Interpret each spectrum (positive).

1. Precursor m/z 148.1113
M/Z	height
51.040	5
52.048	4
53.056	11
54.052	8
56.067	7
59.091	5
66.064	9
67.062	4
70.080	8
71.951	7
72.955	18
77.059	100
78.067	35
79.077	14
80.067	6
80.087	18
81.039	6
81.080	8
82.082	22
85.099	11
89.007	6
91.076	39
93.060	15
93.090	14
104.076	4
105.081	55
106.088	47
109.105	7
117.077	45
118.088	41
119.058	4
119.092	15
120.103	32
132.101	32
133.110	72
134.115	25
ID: Ion formula probably C10H14N+. This scan alone may not settle the call. Some main peaks are unassigned, so the spectrum may be mixed. Retention time: 0.5 min.

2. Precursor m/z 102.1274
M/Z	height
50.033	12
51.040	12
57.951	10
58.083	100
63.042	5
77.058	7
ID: Ion formula probably C6H16N+. Some main peaks are unassigned, so the spectrum may be mixed. Retention time: 0.5 min.

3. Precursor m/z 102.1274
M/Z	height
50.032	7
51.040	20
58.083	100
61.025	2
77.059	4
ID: Ion formula probably C6H16N+. Some main peaks are unassigned, so the spectrum may be mixed. Retention time: 0.5 min.

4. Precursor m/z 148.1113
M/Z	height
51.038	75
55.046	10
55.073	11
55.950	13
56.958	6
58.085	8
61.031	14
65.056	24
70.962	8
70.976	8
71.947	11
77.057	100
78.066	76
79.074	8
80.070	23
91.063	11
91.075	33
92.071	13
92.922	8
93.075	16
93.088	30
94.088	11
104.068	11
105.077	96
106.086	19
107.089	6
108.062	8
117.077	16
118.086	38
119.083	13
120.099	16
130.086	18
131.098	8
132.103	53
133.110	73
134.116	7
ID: Ion formula probably C10H14N+. Some main peaks are unassigned, so the spectrum may be mixed. Retention time: 0.5 min.

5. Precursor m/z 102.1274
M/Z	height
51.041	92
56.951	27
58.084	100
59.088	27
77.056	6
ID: Ion formula probably C6H16N+. Some main peaks are unassigned, so the spectrum may be mixed. Retention time: 0.5 min.

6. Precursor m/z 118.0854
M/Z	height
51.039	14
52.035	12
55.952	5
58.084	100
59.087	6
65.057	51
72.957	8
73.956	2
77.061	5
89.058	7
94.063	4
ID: The ion is C5H12NO2+. Some main peaks are unassigned, so the spectrum may be mixed. Retention time: 0.5 min.

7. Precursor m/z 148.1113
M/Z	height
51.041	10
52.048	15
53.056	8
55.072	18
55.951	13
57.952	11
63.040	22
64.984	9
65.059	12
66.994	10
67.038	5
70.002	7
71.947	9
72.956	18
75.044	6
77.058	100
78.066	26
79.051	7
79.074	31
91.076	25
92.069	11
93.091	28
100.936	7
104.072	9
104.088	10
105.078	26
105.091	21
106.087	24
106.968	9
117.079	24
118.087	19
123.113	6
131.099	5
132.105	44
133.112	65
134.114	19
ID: Ion formula probably C10H14N+. This scan alone may not settle the call. Some main peaks are unassigned, so the spectrum may be mixed. Retention time: 0.5 min.

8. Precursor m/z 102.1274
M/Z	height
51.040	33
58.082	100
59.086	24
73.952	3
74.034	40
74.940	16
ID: Ion formula probably C6H16N+. Some main peaks are unassigned, so the spectrum may be mixed. Retention time: 0.5 min.

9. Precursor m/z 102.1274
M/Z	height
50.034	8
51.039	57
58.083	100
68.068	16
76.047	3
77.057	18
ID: Ion formula probably C6H16N+. Some main peaks are unassigned, so the spectrum may be mixed. Retention time: 0.5 min.

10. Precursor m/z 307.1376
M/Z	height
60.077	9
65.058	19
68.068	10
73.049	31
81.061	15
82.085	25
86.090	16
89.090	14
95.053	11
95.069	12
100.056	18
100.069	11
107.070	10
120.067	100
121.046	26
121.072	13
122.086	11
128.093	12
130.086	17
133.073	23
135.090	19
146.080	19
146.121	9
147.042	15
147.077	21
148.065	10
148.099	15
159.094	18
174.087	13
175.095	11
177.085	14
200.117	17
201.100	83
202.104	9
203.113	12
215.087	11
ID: Mass differences fit C5H8O4 to 175.095. Low-mass fragments fit 146.080 C6H12NO3+, 107.070 C4H11O3+. Retention time: 0.5 min.

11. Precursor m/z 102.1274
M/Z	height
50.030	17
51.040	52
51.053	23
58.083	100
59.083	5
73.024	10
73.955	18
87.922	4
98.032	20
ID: The ion is C6H16N+. Some main peaks are unassigned, so the spectrum may be mixed. Retention time: 0.5 min.

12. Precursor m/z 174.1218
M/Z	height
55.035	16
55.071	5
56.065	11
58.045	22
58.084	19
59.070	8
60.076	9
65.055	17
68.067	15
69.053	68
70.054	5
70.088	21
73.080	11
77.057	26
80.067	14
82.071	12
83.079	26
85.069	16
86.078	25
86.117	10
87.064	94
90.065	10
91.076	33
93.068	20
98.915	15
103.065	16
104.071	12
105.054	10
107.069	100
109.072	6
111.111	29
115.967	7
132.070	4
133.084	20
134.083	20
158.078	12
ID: Ion formula probably C7H16N3O2+. This scan alone may not settle the call. Some main peaks are unassigned, so the spectrum may be mixed. Retention time: 0.5 min.

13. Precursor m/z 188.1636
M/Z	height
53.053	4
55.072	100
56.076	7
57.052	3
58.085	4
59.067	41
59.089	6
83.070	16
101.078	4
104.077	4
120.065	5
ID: The ion is C10H22NO2+. This scan alone may not settle the call. Some main peaks are unassigned, so the spectrum may be mixed. Retention time: 0.6 min.

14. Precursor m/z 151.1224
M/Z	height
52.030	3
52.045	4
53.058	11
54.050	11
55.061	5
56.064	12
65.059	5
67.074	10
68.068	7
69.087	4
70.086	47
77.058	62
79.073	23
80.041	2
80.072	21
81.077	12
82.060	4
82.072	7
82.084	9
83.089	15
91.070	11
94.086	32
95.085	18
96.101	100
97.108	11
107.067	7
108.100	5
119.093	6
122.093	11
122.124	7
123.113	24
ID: Ion formula probably C9H15N2+. Some main peaks are unassigned, so the spectrum may be mixed. Retention time: 0.6 min.

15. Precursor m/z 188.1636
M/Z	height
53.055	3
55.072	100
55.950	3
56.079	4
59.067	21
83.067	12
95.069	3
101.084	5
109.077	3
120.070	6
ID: The ion is C10H22NO2+. This scan alone may not settle the call. Some main peaks are unassigned, so the spectrum may be mixed. Retention time: 0.6 min.

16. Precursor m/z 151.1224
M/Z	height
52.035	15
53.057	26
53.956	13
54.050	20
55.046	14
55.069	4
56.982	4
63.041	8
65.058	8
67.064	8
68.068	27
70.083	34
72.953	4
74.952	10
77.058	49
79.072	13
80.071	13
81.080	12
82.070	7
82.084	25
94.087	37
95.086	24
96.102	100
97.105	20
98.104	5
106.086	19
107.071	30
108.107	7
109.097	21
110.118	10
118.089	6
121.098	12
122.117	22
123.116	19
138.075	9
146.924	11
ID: Ion formula probably C9H15N2+. Another ion of the same compound would help confirm this. Some main peaks are unassigned, so the spectrum may be mixed. Retention time: 0.6 min.

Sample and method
Source given for the study: Marine sponges, algae and tunicates
Study design: The study prioritised one sponge extract containing a new alkaloid family.
Sample metadata: material: marine sponge n-BuOH extract; extract: n-BuOH partition of EtOH extract; method: UPLC-QTOF MS/MS, Agilent 6545
Data set: Marine Specimens Lab
